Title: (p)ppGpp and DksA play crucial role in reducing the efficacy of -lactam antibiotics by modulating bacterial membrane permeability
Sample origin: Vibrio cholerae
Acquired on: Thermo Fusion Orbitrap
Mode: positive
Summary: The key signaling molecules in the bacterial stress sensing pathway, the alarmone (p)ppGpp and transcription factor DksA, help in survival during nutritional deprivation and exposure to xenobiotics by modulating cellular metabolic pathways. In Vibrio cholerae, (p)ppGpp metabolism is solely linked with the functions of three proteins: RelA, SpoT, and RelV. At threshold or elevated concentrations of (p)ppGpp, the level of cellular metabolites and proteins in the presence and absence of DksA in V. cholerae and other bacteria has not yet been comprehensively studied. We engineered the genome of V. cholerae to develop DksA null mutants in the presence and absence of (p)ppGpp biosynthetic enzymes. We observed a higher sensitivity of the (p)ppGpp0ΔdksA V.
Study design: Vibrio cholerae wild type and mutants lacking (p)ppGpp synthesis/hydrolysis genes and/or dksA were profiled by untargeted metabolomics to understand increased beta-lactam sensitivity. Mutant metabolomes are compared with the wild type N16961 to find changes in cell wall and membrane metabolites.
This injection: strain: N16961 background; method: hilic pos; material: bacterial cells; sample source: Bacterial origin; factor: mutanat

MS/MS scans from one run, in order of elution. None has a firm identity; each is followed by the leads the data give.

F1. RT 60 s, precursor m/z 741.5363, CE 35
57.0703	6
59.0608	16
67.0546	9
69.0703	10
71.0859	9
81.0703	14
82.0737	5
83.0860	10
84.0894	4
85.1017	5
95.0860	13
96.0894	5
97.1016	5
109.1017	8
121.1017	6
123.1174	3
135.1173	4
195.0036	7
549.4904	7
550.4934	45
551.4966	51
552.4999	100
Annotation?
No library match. No confident formula. The spectrum may be mixed.

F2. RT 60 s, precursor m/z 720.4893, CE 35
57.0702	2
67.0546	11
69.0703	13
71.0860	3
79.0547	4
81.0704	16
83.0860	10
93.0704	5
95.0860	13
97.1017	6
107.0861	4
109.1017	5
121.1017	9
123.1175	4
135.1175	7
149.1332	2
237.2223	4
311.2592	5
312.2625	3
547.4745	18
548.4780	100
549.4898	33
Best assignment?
Composition C38H72O10P+; not identified further. Likely class: Glycerophospholipids. The selected precursor is its M+1 isotope peak. (p = 0.96) The spectrum may be mixed.

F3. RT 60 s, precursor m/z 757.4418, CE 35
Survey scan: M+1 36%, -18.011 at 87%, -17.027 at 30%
59.0608	47
67.0545	2
69.0702	3
81.0702	3
93.0702	2
95.0860	4
109.1016	2
121.1015	2
210.9776	100	C3H9KO6P+
547.4744	8	C35H63O4+
585.4304	4
757.4447	61	C38H71KO10P+ precursor
What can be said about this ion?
Ion formula probably C38H71KO10P+. (p = 0.65)

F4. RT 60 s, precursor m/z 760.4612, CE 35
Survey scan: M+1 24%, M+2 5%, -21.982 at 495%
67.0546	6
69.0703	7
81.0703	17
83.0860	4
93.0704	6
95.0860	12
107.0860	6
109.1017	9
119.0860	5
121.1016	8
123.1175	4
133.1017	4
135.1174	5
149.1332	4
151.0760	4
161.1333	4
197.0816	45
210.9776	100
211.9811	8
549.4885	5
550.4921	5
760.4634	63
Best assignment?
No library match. No confident formula.

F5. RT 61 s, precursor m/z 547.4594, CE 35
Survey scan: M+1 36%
81.0704	2
119.0862	3
208.1454	3
209.1294	9	C11H17N2O2+
218.1298	5	C12H16N3O+
292.2034	23	C16H26N3O2+
512.4235	5	C32H54N3O2+ (loss of H2O + NH3)
530.4343	100	C32H56N3O3+ (loss of NH3)
What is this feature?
Ion C32H59N4O3+, likely [M+NH4]+ of C32H55N3O3; structure open. (p = 0.82).
Candidates for C32H55N3O3 [M+NH4]+, with the chance of each: CCCCCCCCCCCCCCCC(=O)Nc1cc(NC(=O)C(C)(C)C)cc(NC(=O)C(C)(C)C)c1 (in silico): 0.18; none of these: 0.82

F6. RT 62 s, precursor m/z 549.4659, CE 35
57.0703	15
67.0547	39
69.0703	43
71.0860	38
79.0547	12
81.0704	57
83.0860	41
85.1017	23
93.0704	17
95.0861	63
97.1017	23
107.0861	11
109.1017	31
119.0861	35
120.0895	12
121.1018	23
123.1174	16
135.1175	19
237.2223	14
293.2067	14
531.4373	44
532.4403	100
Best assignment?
Ion formula probably C32H59N4O3+. The selected precursor is its M+2 isotope peak. (p = 0.58) The spectrum may be mixed.

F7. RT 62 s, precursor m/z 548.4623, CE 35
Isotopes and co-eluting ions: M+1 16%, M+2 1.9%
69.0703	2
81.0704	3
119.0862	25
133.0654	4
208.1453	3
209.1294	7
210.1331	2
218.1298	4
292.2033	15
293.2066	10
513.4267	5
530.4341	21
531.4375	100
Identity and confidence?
Ion formula probably C32H59N4O3+. The selected precursor is its M+1 isotope peak.

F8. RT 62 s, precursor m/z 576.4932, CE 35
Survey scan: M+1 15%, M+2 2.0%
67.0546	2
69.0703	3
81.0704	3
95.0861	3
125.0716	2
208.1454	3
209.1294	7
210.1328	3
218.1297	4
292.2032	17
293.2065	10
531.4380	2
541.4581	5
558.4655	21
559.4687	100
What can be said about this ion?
Composition C34H63N4O3+; not identified further. The selected precursor is its M+1 isotope peak.
